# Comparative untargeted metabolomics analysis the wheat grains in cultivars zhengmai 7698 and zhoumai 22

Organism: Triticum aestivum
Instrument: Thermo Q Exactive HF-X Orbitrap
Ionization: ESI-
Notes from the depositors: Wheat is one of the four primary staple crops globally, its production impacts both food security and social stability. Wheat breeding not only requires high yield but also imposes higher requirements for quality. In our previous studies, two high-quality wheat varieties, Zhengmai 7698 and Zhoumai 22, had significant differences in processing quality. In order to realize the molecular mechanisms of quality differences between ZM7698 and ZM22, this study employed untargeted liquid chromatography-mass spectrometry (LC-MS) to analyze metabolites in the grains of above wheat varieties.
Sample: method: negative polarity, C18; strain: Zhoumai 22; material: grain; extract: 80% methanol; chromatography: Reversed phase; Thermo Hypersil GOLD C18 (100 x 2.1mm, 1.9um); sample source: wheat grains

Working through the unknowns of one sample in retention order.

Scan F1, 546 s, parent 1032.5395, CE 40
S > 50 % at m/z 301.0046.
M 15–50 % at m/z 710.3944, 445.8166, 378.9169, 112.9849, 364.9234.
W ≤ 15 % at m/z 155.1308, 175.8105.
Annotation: Tentatively Tomatine, CC1CCC2(NC1)OC1CC3C4CCC5CC(OC6OC(CO)C(OC7OC(CO)C(O)C(OC8OCC(O)C(O)C8O)C7OC7OC(CO)C(O)C(O)C7O)C(O)C6O)CCC5(C)C4CCC3(C)C1C2C or a related isomer (C50H83NO21, [M-H]-). Estimated probability 0.65.
Candidates for C50H83NO21 [M-H]-, with the chance of each: Tomatine, CC1CCC2(NC1)OC1CC3C4CCC5CC(OC6OC(CO)C(OC7OC(CO)C(O)C(OC8OCC(O)C(O)C8O)C7OC7OC(CO)C(O)C(O)C7O)C(O)C6O)CCC5(C)C4CCC3(C)C1C2C 0.29 | none of these 0.71
Annotated peaks: 710.3944 = C33H60NO15- | 301.0046 = C10H7NO10-•

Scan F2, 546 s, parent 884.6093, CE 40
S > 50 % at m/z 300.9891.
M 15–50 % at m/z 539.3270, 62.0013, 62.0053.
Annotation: Ion formula probably C46H85F3NO11-. Another ion of the same compound would help confirm this. Estimated probability 0.77. The spectrum may be mixed.
Annotated peaks: 62.0053 = CHFNO-

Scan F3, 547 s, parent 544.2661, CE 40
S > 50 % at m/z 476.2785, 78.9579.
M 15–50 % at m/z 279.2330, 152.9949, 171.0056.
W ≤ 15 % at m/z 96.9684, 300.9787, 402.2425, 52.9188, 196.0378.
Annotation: Ion formula probably C24H44NNaO9P-. Another ion of the same compound would help confirm this.

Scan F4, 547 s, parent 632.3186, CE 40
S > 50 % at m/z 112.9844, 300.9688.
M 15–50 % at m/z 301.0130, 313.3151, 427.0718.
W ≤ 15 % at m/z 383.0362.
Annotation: The ion is C28H52NNaO11P-. Another ion of the same compound would help confirm this.

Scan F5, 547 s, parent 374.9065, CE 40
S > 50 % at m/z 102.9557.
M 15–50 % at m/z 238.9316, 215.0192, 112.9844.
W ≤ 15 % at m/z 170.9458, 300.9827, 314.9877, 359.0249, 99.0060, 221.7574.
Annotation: Reads as salt cluster ion (C5H5O10ClNa5-). This scan alone may not settle the call. Estimated probability 0.95.

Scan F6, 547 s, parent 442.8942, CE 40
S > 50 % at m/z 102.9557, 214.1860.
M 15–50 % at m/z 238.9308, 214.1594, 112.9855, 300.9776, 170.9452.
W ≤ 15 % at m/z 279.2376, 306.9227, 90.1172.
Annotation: Likely inorganic or metal-containing ion. Estimated probability 0.80.

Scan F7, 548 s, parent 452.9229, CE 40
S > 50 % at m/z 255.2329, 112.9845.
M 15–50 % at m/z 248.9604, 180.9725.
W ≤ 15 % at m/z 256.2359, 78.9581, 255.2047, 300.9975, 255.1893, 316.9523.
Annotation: Likely inorganic or metal-containing ion. Estimated probability 0.80.

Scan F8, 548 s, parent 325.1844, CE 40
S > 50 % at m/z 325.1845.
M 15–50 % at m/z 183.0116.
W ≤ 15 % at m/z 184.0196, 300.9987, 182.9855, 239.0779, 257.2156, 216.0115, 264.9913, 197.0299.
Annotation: Ranked ion formulas (unconfirmed): C18H29O3S- (score 0.37, explains 34%).

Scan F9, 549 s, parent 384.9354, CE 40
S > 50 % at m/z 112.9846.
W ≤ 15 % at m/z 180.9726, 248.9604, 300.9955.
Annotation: Reads as salt cluster ion (C6O6F9Na2-). Estimated probability 0.96.

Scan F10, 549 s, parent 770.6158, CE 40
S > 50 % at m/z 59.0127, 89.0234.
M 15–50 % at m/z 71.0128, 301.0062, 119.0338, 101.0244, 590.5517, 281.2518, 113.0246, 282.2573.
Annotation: Likely the lipid HexCer 38:1;O3 (C44H85NO9, [M-H]-). This scan alone may not settle the call. Estimated probability 0.74.
Annotated peaks: 119.0338 = C4H7O4- | 113.0246 = C5H5O3- | 101.0244 = C4H5O3- | 89.0234 = C3H5O3- | 71.0128 = C3H3O2- | 59.0127 = C2H3O2-

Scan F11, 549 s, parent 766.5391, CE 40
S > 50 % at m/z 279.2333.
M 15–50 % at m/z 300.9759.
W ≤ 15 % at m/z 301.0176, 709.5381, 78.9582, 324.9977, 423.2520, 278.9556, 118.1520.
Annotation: Ion formula probably C43H77NO8P-.

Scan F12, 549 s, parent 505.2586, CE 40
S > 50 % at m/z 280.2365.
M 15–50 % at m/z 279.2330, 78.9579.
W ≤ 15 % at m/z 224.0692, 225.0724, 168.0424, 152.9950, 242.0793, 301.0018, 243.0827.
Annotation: Ion formula probably C24H42O9P-. The spectrum may be mixed.

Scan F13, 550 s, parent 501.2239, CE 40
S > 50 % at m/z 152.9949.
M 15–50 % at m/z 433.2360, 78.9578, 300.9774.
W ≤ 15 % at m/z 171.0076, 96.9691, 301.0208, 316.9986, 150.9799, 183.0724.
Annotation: A weak lead: LPA 18:2, C21H39O7P, [M-H+HCOONa]-. Another ion of the same compound would help confirm this. Estimated probability 0.56.
Annotated peaks: 96.9691 = H2O4P- | 78.9578 = O3P-

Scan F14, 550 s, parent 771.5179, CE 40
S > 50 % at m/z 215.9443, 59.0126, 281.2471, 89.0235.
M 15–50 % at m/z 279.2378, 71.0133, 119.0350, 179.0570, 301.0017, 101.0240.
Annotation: No annotation. The spectrum may be mixed.

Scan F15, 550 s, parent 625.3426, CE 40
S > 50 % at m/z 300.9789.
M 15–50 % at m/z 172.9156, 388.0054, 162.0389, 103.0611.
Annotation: Ion formula probably C29H53O14-. This scan alone may not settle the call. Some main peaks are unassigned, so the spectrum may be mixed.
